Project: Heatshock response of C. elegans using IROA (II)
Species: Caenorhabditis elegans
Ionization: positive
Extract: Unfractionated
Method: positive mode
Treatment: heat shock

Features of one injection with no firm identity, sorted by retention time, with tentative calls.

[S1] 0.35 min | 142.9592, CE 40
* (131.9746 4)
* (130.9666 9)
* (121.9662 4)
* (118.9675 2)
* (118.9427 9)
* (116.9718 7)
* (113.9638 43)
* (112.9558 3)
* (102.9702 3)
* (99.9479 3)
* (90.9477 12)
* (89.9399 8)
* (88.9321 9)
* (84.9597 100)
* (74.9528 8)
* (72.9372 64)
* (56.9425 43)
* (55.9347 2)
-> Likely inorganic or metal-containing ion. Estimated probability 0.80. The spectrum may be mixed.

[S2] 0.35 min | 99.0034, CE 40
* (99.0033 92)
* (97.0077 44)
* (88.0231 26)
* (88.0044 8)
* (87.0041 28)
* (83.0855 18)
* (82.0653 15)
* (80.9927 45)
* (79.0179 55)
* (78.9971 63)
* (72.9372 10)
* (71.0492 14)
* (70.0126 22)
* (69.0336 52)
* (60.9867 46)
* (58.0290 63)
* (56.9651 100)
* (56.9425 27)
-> Losses from the precursor: H2O to 80.9927, HF to 78.9971. Formula: undetermined. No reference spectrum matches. The spectrum may be mixed.

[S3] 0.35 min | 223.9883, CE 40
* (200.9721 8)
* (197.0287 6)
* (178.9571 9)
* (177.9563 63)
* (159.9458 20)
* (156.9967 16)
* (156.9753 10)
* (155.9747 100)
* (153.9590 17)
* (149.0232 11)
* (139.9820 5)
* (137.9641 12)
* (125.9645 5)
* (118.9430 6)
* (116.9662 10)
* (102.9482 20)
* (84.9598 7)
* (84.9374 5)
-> Likely inorganic or metal-containing ion. Estimated probability 0.65.
